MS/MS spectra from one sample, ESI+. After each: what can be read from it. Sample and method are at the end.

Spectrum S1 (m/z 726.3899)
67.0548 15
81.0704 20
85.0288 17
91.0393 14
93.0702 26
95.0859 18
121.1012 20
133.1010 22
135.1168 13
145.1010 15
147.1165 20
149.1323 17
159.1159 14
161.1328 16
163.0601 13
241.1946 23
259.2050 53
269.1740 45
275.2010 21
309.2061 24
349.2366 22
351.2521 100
Tentative formulas, best first: C33H60NO16+ (96% of fragment height). Top candidate: [M+NH4]+ of C33H56O16. Assuming C33H60NO16+: main product ions: 351.2521 C21H35O4+, 349.2366 C21H33O4+, 309.2061 C18H29O4+, 275.2010 C18H27O2+, 269.1740 C15H25O4+, 259.2050 C18H27O+, 241.1946 C18H25+, 163.0601 C6H11O5+, 161.1328 C12H17+, 149.1323 C11H17+, 147.1165 C11H15+, 145.1010 C11H13+, 135.1168 C10H15+, 133.1010 C10H13+, 121.1012 C9H13+, 95.0859 C7H11+, 93.0702 C7H9+, 91.0393 C3H7O3+, 85.0288 C4H5O2+, 81.0704 C6H9+, 67.0548 C5H7+. Observed at 6.4 min.

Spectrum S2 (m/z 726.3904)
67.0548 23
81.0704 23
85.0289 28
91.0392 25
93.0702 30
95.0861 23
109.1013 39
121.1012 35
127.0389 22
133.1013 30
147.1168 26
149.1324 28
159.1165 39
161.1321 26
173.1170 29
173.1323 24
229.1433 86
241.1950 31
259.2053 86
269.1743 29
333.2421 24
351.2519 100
Best ion formula, uncertain: C33H60NO16+. Observed at 6.5 min.
Peaks:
351.2519 = C21H35O4+
333.2421 = C21H33O3+
269.1743 = C15H25O4+
259.2053 = C18H27O+
241.1950 = C18H25+
229.1433 = C12H21O4+
173.1323 = C13H17+
173.1170 = C9H17O3+
161.1321 = C12H17+
159.1165 = C12H15+
149.1324 = C11H17+
147.1168 = C11H15+
133.1013 = C10H13+
127.0389 = C6H7O3+
121.1012 = C9H13+
109.1013 = C8H13+
95.0861 = C7H11+
93.0702 = C7H9+
91.0392 = C3H7O3+
85.0289 = C4H5O2+
81.0704 = C6H9+
67.0548 = C5H7+

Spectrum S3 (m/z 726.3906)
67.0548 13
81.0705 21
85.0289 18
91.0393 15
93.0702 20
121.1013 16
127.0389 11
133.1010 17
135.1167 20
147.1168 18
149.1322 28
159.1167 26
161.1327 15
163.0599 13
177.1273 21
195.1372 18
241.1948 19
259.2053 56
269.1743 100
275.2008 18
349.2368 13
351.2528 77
Best ion formula, uncertain: C33H60NO16+. Observed at 6.5 min.
Peaks:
351.2528 = C21H35O4+
349.2368 = C21H33O4+
275.2008 = C18H27O2+
269.1743 = C15H25O4+
259.2053 = C18H27O+
241.1948 = C18H25+
195.1372 = C12H19O2+
177.1273 = C12H17O+
163.0599 = C6H11O5+
161.1327 = C12H17+
159.1167 = C12H15+
149.1322 = C11H17+
147.1168 = C11H15+
135.1167 = C10H15+
133.1010 = C10H13+
127.0389 = C6H7O3+
121.1013 = C9H13+
93.0702 = C7H9+
91.0393 = C3H7O3+
85.0289 = C4H5O2+
81.0705 = C6H9+
67.0548 = C5H7+

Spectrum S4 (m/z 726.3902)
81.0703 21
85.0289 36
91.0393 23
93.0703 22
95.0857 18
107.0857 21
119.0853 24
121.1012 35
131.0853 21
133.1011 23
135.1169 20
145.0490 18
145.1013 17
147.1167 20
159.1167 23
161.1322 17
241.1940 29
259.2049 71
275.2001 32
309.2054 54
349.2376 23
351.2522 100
Tentative formulas, best first: C33H60NO16+ (95% of fragment height). Top candidate: [M+NH4]+ of C33H56O16. Assuming C33H60NO16+: assigned ions: 351.2522 C21H35O4+, 349.2376 C21H33O4+, 309.2054 C18H29O4+, 275.2001 C18H27O2+, 259.2049 C18H27O+, 161.1322 C12H17+, 159.1167 C12H15+, 147.1167 C11H15+, 145.1013 C11H13+, 145.0490 C6H9O4+, 135.1169 C10H15+, 133.1011 C10H13+, 131.0853 C10H11+, 121.1012 C9H13+, 119.0853 C9H11+, 107.0857 C8H11+, 95.0857 C7H11+, 93.0703 C7H9+, 91.0393 C3H7O3+, 85.0289 C4H5O2+, 81.0703 C6H9+. Observed at 6.4 min.

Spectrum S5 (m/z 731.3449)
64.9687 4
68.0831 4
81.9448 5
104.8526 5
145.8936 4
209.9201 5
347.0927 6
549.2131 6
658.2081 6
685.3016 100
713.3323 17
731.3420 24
Tentative formulas, best first: C42H51O11+ (56% of fragment height); C37H56NaO11S+ (62% of fragment height); C43H47N4O7+ (56% of fragment height). Top candidate: [M+H]+ of C42H50O11. Assuming C42H51O11+: main product ions: 713.3323 C42H49O10+, 685.3016 C40H45O10+, 549.2131 C31H33O9+, 347.0927 C21H15O5+. Losses from the precursor: C2H6O to 685.3016. Observed at 6.4 min.

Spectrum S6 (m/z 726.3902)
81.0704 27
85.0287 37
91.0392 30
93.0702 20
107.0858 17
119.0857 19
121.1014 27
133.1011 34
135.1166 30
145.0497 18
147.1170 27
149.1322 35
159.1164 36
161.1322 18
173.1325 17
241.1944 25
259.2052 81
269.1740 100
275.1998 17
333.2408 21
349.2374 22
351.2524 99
Best ion formula, uncertain: C33H60NO16+. Observed at 6.5 min.
Peaks:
351.2524 = C21H35O4+
349.2374 = C21H33O4+
275.1998 = C18H27O2+
269.1740 = C15H25O4+
259.2052 = C18H27O+
241.1944 = C18H25+
173.1325 = C13H17+
161.1322 = C12H17+
159.1164 = C12H15+
149.1322 = C11H17+
147.1170 = C11H15+
145.0497 = C6H9O4+
135.1166 = C10H15+
133.1011 = C10H13+
121.1014 = C9H13+
119.0857 = C9H11+
107.0858 = C8H11+
93.0702 = C7H9+
91.0392 = C3H7O3+
85.0287 = C4H5O2+
81.0704 = C6H9+

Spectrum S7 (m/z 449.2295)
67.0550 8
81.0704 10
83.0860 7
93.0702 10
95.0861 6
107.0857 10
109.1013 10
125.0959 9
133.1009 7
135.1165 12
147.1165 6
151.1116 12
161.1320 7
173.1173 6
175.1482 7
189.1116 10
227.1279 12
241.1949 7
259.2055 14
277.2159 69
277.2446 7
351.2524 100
Tentative formulas, best first: C21H38O8P+ (96% of fragment height). Losses from the precursor: H3PO4 to 351.2524. By mass alone: 161.1320 C12H17+, 147.1165 C11H15+, 135.1165 C10H15+, 133.1009 C10H13+, 109.1013 C8H13+, 107.0857 C8H11+, 95.0861 C7H11+, 93.0702 C7H9+, 83.0860 C6H11+, 81.0704 C6H9+, 67.0550 C5H7+. Observed at 6.7 min.

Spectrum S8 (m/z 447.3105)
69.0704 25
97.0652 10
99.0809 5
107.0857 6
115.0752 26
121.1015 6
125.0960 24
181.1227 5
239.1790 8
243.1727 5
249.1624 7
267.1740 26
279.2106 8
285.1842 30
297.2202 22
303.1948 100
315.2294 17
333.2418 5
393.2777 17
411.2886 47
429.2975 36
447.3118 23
Likely formula C27H42O5 ([M+H]+, ion C27H43O5+). Observed at 6.6 min.
Peaks:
447.3118 = C27H43O5+ precursor
411.2886 = C27H39O3+ loss of 2 H2O
393.2777 = C27H37O2+ loss of 3 H2O
333.2418 = C21H33O3+ loss of C6H10O2
303.1948 = C19H27O3+ loss of C8H16O2
297.2202 = C21H29O+ loss of C6H14O4
285.1842 = C19H25O2+ loss of C8H18O3
239.1790 = C18H23+
181.1227 = C11H17O2+
125.0960 = C8H13O+
121.1015 = C9H13+
115.0752 = C6H11O2+
107.0857 = C8H11+
99.0809 = C6H11O+
97.0652 = C6H9O+
69.0704 = C5H9+

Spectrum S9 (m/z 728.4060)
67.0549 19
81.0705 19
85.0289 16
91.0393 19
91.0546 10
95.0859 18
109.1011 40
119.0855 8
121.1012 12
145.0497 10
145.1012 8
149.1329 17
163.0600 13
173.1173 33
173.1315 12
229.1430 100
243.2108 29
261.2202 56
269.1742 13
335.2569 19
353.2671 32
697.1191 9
By mass alone: 149.1329 C11H17+, 145.1012 C11H13+, 121.1012 C9H13+, 119.0855 C9H11+, 109.1011 C8H13+, 95.0859 C7H11+, 91.0546 C7H7+, 91.0393 C3H7O3+, 85.0289 C4H5O2+, 81.0705 C6H9+, 67.0549 C5H7+. Observed at 6.8 min.

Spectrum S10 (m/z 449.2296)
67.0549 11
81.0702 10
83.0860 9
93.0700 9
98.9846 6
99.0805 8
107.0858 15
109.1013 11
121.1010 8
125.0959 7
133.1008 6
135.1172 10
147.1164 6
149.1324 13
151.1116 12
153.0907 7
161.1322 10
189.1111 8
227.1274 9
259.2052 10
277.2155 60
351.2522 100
Tentative formulas, best first: C21H38O8P+ (96% of fragment height). Losses from the precursor: H3PO4 to 351.2522. By mass alone: 161.1322 C12H17+, 149.1324 C11H17+, 147.1164 C11H15+, 135.1172 C10H15+, 133.1008 C10H13+, 121.1010 C9H13+, 109.1013 C8H13+, 107.0858 C8H11+, 99.0805 C6H11O+, 93.0700 C7H9+, 83.0860 C6H11+, 81.0702 C6H9+, 67.0549 C5H7+. Observed at 6.7 min.

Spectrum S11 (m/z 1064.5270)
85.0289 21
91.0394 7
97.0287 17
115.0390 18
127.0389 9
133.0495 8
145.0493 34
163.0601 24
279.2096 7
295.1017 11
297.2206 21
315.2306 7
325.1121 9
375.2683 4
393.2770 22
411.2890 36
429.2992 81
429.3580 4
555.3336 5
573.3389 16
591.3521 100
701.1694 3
[M+NH4]+ of C50H78O23; a weak lead is CC1CCC2(OC1)OC1CC3C4CC=C5CC(OC6OC(CO)C(OC7OC(CO)C(O)C(OC8OCC(O)C(O)C8O)C7OC7OC(CO)C(O)C(O)C7O)C(O)C6O)CCC5(C)C4CC(=O)C3(C)C1C2C or something close to it. Class: Steroids and steroid derivatives. Observed at 6.7 min.
Peaks:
591.3521 = C33H51O9+
429.2992 = C27H41O4+
411.2890 = C27H39O3+
325.1121 = C12H21O10+
315.2306 = C21H31O2+
297.2206 = C21H29O+
295.1017 = C11H19O9+
279.2096 = C21H27+
163.0601 = C6H11O5+
145.0493 = C6H9O4+
133.0495 = C5H9O4+
127.0389 = C6H7O3+
115.0390 = C5H7O3+
97.0287 = C5H5O2+
91.0394 = C3H7O3+
85.0289 = C4H5O2+

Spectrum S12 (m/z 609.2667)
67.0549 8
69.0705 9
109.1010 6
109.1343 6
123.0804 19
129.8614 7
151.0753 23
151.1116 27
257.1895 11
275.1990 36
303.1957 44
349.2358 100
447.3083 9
Tentative formulas, best first: C32H42NaO10+ (86% of fragment height). By mass alone: 109.1010 C8H13+, 69.0705 C5H9+, 67.0549 C5H7+. Observed at 6.6 min.

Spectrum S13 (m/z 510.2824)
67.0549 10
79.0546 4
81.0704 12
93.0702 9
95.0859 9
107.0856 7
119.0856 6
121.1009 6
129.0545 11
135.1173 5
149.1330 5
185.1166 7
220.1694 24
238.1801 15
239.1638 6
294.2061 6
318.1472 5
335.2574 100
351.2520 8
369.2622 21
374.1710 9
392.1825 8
Best ion formula, uncertain: C23H45NO9P+. Another ion of the same compound would help confirm this. Observed at 6.8 min.
Peaks:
392.1825 = C17H31NO7P+ loss of C6H14O2
369.2622 = C21H37O5+ loss of C2H8NO4P
351.2520 = C21H35O4+ loss of C2H10NO5P
335.2574 = C21H35O3+ loss of C2H10NO6P
318.1472 = C14H25NO5P+ loss of C9H20O4
294.2061 = C17H28NO3+
239.1638 = C14H23O3+
238.1801 = C14H24NO2+
220.1694 = C14H22NO+
185.1166 = C10H17O3+
149.1330 = C11H17+
135.1173 = C10H15+
129.0545 = C6H9O3+
121.1009 = C9H13+
119.0856 = C9H11+
107.0856 = C8H11+
95.0859 = C7H11+
93.0702 = C7H9+
81.0704 = C6H9+
79.0546 = C6H7+
67.0549 = C5H7+

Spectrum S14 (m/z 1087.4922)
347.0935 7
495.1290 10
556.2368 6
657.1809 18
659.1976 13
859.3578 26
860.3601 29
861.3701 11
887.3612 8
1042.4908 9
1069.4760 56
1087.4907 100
Best ion formula, uncertain: C50H80NaO24+. A better scan would help confirm this. Observed at 6.8 min.

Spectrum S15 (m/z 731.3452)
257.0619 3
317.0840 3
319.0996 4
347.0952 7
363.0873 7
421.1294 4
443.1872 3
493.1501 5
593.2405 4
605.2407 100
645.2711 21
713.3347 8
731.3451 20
Best ion formula, uncertain: C33H56NaO16+. Observed at 6.5 min.
Peaks:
731.3451 = C33H56NaO16+ precursor
713.3347 = C33H54NaO15+ loss of H2O
645.2711 = C28H46NaO15+ loss of C5H10O
605.2407 = C25H42NaO15+ loss of C8H14O
593.2405 = C24H42NaO15+ loss of C9H14O
363.0873 = C21H15O6+
347.0952 = C12H20NaO10+

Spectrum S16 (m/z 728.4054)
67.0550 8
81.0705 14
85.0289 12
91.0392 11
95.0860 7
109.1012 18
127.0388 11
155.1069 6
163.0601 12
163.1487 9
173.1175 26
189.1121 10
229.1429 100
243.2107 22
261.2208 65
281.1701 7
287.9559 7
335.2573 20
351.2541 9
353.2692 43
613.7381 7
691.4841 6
By mass alone: 173.1175 C9H17O3+, 163.1487 C12H19+, 155.1069 C9H15O2+, 109.1012 C8H13+, 95.0860 C7H11+, 91.0392 C3H7O3+, 85.0289 C4H5O2+, 81.0705 C6H9+, 67.0550 C5H7+. Observed at 6.9 min.

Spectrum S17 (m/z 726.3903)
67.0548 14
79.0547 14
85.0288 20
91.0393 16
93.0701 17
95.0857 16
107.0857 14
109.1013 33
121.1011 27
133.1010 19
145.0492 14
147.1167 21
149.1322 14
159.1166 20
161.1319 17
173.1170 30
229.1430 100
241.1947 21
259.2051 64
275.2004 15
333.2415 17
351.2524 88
Best ion formula, uncertain: C33H60NO16+. Observed at 6.5 min.
Peaks:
351.2524 = C21H35O4+
333.2415 = C21H33O3+
275.2004 = C18H27O2+
259.2051 = C18H27O+
241.1947 = C18H25+
229.1430 = C12H21O4+
173.1170 = C9H17O3+
161.1319 = C12H17+
159.1166 = C12H15+
149.1322 = C11H17+
147.1167 = C11H15+
145.0492 = C6H9O4+
133.1010 = C10H13+
121.1011 = C9H13+
109.1013 = C8H13+
107.0857 = C8H11+
95.0857 = C7H11+
93.0701 = C7H9+
91.0393 = C3H7O3+
85.0288 = C4H5O2+
79.0547 = C6H7+
67.0548 = C5H7+

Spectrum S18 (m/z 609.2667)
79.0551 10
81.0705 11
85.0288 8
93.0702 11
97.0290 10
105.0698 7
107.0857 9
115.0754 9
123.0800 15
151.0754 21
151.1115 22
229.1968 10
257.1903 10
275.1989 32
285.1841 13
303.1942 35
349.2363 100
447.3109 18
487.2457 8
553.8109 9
By mass alone: 107.0857 C8H11+, 105.0698 C8H9+, 97.0290 C5H5O2+, 93.0702 C7H9+, 85.0288 C4H5O2+, 81.0705 C6H9+, 79.0551 C6H7+. Observed at 6.6 min.

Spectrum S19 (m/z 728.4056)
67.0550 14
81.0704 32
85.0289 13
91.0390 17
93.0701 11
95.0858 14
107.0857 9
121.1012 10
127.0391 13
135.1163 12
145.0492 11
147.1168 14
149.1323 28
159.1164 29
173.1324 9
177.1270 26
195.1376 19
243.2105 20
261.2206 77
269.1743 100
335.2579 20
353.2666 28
By mass alone: 173.1324 C13H17+, 159.1164 C12H15+, 149.1323 C11H17+, 147.1168 C11H15+, 135.1163 C10H15+, 127.0391 C6H7O3+, 121.1012 C9H13+, 107.0857 C8H11+, 95.0858 C7H11+, 93.0701 C7H9+, 91.0390 C3H7O3+, 85.0289 C4H5O2+, 81.0704 C6H9+, 67.0550 C5H7+. Observed at 6.7 min.

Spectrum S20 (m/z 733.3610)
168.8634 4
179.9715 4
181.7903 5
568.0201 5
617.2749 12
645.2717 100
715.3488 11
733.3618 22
Best ion formula, uncertain: C43H49N4O7+. Observed at 6.8 min.
Peaks:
733.3618 = C43H49N4O7+ precursor
715.3488 = C43H47N4O6+ loss of H2O
645.2717 = C38H37N4O6+ loss of C5H12O
617.2749 = C37H37N4O5+ loss of C6H12O2
Chance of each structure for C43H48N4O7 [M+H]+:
COC(=O)C1=C2Nc3ccccc3C23CCN2CC4(CC5CC67CC(=O)OC6CCN6CCC8(c9cccc(OC)c9N(C4)C58O)C67)C4OCCC4(C1)C23 0.42
Globospiramine, COC(=O)C1=C2Nc3ccccc3C23CCN2C(O)C4(CC5CC67CC(=O)OC6CCN6CCC8(c9cccc(OC)c9N(C4)C58)C67)C4OCCC4(C1)C23 0.07
not listed 0.51

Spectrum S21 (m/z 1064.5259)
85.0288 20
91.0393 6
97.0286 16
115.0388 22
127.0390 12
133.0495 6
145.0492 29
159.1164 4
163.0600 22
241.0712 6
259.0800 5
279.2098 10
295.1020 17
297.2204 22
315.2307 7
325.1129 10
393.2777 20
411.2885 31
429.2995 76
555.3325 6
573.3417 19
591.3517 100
[M+NH4]+ of C50H78O23; a weak lead is CC1CCC2(OC1)OC1CC3C4CC=C5CC(OC6OC(CO)C(OC7OC(CO)C(O)C(OC8OCC(O)C(O)C8O)C7OC7OC(CO)C(O)C(O)C7O)C(O)C6O)CCC5(C)C4CC(=O)C3(C)C1C2C or something close to it. Class: Steroids and steroid derivatives. Observed at 6.7 min.
Peaks:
591.3517 = C33H51O9+
429.2995 = C27H41O4+
411.2885 = C27H39O3+
393.2777 = C27H37O2+
325.1129 = C12H21O10+
315.2307 = C21H31O2+
297.2204 = C21H29O+
295.1020 = C11H19O9+
279.2098 = C21H27+
241.0712 = C11H13O6+
163.0600 = C6H11O5+
145.0492 = C6H9O4+
133.0495 = C5H9O4+
127.0390 = C6H7O3+
115.0388 = C5H7O3+
97.0286 = C5H5O2+
91.0393 = C3H7O3+
85.0288 = C4H5O2+

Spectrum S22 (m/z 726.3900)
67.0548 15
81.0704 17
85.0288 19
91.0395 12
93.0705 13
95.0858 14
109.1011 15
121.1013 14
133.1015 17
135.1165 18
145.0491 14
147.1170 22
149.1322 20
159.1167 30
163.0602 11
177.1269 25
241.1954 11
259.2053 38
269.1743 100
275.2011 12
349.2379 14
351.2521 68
Best ion formula, uncertain: C33H60NO16+. Observed at 6.5 min.
Peaks:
351.2521 = C21H35O4+
349.2379 = C21H33O4+
275.2011 = C18H27O2+
269.1743 = C15H25O4+
259.2053 = C18H27O+
241.1954 = C18H25+
177.1269 = C12H17O+
163.0602 = C6H11O5+
159.1167 = C12H15+
149.1322 = C11H17+
147.1170 = C11H15+
145.0491 = C6H9O4+
135.1165 = C10H15+
133.1015 = C10H13+
121.1013 = C9H13+
109.1011 = C8H13+
95.0858 = C7H11+
93.0705 = C7H9+
91.0395 = C3H7O3+
85.0288 = C4H5O2+
81.0704 = C6H9+
67.0548 = C5H7+

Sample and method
Source: Clivia miniata
Acquired on: Orbitrap Fusion
Study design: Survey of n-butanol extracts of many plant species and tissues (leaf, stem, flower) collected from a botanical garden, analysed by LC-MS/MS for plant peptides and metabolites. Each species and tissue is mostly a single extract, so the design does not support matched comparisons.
Material: stem
Setting: botanical garden, adult live plants
Title: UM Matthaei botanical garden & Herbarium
Tags: Plant peptides
